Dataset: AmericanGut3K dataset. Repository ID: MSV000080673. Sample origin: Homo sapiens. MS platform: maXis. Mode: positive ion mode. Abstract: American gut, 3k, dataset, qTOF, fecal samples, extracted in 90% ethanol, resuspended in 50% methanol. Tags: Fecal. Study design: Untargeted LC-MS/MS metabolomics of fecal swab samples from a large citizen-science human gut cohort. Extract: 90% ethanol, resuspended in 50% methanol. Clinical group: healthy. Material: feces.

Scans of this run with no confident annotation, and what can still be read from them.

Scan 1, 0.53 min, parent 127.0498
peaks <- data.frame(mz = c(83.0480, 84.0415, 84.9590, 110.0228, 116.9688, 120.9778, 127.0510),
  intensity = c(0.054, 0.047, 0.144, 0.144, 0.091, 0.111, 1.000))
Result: Composition C5H7N2O2+; not identified further. A better scan would help confirm this.

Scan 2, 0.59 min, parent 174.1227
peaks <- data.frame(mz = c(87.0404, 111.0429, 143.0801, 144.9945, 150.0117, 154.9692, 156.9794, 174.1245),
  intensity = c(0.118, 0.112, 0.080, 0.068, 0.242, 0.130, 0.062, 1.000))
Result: Tentative composition C7H16N3O2+. A better scan would help confirm this.

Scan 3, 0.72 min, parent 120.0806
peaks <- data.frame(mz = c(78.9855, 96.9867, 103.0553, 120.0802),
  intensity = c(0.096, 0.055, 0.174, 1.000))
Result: Composition C8H10N+; not identified further. A better scan would help confirm this.

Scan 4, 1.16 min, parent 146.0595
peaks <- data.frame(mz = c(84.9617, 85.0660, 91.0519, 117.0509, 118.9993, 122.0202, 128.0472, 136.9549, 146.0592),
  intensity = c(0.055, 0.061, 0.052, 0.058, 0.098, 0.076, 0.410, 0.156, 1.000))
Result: Composition C9H8NO+; not identified further. A better scan would help confirm this.

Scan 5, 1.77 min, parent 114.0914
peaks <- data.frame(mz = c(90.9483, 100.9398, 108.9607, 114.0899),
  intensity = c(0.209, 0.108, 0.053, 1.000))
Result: Composition C6H12NO+; not identified further. A better scan would help confirm this.

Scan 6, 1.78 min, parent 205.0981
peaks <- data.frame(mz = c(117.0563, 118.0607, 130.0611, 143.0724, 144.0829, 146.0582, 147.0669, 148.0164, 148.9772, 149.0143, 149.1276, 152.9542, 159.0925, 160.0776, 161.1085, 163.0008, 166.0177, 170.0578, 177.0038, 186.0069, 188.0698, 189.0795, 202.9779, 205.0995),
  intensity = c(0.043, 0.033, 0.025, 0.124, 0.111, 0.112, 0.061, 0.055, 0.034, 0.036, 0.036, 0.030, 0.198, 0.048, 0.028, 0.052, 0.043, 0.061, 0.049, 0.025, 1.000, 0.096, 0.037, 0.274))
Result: [M+H]+ of C11H12N2O2, probably Tryptophan, NC(Cc1c[nH]c2ccccc12)C(=O)O. Likely class: Indoles and derivatives. A better scan would help confirm this. Confidence 0.79.
Peak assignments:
143.0724: C10H9N+•
188.0698: C11H10NO2+
Chance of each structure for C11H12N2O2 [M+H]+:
Tryptophan, NC(Cc1c[nH]c2ccccc12)C(=O)O 79%
none of these 21%

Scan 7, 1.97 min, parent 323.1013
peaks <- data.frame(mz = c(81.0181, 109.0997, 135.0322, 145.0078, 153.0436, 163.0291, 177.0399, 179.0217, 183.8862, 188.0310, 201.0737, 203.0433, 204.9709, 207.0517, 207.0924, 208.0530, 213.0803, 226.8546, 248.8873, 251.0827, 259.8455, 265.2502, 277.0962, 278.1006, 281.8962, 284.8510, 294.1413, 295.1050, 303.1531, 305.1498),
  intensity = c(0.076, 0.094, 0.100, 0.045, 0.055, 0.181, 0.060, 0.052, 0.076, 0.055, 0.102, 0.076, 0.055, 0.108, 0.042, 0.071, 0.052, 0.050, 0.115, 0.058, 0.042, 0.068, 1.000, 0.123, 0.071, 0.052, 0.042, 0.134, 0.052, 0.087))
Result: Tentative composition C18H15N2O4+. A better scan would help confirm this. Confidence 0.69.
Peak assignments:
81.0181: CH5O4+
207.0517: C10H9NO4+•
207.0924: C14H11N2+
277.0962: C17H13N2O2+

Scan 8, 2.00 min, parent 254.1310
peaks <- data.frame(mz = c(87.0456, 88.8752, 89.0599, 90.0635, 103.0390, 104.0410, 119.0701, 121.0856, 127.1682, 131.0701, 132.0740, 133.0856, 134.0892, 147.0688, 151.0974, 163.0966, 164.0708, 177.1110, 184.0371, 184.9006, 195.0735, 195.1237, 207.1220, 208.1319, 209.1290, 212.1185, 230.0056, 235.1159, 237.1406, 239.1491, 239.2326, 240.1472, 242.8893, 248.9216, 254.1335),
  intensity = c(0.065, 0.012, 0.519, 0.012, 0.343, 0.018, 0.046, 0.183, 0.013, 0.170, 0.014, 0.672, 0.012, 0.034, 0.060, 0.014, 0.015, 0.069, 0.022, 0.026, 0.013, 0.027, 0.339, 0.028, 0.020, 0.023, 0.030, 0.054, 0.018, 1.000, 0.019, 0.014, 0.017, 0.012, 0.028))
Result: No annotation.

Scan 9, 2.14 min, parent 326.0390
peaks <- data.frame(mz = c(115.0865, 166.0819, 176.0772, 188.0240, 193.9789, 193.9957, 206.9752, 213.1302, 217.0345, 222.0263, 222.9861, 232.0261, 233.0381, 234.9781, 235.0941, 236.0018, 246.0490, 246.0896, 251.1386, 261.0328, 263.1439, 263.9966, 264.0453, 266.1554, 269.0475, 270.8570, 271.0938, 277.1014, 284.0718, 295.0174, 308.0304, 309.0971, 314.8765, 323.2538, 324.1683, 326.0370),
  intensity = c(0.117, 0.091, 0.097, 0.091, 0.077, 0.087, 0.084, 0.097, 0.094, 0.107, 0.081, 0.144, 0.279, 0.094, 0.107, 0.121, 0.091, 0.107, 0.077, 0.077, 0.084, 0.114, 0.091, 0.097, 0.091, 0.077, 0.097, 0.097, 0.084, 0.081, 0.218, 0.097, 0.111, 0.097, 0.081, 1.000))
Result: Tentative composition C11H12N5O3S2+. A better scan would help confirm this.

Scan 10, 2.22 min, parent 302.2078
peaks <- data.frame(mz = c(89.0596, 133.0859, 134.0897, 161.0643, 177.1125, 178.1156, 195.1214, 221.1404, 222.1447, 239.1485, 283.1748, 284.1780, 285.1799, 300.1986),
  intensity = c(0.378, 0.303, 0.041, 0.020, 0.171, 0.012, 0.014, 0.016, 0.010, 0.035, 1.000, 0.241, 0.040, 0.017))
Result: Probably not a sample metabolite as such: magnesium adduct ion, MgC16H31O2Na+. Confidence 0.53.

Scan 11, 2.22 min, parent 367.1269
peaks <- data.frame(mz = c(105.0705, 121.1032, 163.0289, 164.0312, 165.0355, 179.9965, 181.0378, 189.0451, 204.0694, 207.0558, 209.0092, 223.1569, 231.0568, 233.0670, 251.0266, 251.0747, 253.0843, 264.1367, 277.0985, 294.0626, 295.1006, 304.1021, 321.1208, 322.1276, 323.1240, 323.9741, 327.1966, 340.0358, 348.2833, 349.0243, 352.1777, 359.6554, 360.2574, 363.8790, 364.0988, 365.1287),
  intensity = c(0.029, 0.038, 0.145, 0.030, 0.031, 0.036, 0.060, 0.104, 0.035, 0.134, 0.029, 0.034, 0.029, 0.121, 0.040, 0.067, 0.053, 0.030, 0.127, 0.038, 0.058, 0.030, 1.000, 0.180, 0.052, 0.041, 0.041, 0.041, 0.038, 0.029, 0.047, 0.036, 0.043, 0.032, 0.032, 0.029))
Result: Tentative composition C20H19N2O5+. A better scan would help confirm this. Confidence 0.78.
Peak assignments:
207.0558: C13H7N2O+
233.0670: C12H11NO4+•
253.0843: C16H13O3+
321.1208: C19H17N2O3+

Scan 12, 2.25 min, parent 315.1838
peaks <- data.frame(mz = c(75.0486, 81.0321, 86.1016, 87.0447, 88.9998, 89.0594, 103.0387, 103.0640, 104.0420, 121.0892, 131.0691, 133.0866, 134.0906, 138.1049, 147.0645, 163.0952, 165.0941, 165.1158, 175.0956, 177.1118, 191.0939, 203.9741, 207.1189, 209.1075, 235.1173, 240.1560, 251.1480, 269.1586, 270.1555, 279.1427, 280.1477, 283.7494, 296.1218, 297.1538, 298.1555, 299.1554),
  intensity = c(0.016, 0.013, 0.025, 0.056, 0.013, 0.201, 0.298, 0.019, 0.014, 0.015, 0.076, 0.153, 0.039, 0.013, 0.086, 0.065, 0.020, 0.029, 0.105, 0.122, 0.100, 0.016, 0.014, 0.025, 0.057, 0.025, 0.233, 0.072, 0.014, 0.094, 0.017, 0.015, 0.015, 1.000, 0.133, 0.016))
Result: Probably not a sample metabolite as such: magnesium adduct ion, MgC15H31O3S+. Confidence 0.50.

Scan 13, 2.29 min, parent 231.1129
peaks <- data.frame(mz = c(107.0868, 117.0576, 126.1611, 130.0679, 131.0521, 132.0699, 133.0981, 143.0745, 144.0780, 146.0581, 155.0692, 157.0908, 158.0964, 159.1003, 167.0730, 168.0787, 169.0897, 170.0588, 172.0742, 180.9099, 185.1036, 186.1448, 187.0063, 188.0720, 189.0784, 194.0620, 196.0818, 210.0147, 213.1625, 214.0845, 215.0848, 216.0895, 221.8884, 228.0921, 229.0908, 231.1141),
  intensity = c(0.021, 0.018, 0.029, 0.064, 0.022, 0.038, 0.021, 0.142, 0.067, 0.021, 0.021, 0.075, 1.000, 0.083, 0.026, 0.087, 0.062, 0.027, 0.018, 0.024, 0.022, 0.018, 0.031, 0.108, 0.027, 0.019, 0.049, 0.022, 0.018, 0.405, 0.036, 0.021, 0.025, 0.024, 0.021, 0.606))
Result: Candidate ion formulas, none certain: C13H15N2O2+, score 0.95. The first would be C13H14N2O2 as [M+H]+. If C13H15N2O2+: assigned ions: 214.0845 C13H12NO2+, 158.0964 C11H12N+. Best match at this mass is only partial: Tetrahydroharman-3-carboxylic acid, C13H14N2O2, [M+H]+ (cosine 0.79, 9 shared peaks).

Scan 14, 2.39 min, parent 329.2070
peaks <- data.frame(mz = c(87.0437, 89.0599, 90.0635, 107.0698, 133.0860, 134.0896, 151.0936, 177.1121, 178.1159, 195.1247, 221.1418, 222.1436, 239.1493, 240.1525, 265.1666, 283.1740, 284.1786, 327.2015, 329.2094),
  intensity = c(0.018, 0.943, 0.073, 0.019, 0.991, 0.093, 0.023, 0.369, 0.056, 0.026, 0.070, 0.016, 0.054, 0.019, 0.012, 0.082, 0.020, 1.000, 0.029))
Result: Fragments with one fitting formula: 133.0860 C6H13O3+, 89.0599 C4H9O2+. Commonly read as 133.0860 (polyethylene glycol unit), 89.0599 (polyethylene glycol unit), though other structures fit.

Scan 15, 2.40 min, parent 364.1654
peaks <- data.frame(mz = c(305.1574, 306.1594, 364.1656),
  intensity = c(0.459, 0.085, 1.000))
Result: Composition C21H22N3O3+; not identified further. A better scan would help confirm this.

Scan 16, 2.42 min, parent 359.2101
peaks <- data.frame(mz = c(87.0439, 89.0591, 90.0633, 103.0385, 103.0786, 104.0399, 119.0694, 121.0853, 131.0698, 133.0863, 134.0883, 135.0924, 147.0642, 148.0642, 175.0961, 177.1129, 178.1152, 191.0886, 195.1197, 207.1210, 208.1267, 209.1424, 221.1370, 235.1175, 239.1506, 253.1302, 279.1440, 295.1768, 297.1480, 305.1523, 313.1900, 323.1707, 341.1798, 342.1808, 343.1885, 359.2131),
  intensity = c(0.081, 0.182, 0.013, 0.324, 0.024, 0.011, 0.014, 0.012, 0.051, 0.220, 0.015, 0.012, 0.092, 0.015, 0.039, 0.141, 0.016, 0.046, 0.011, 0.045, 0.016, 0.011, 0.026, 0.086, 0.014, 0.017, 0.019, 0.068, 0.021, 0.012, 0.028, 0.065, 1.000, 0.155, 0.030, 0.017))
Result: Probably not a sample metabolite as such: magnesium adduct ion, MgC17H35O4S+. Confidence 0.81.
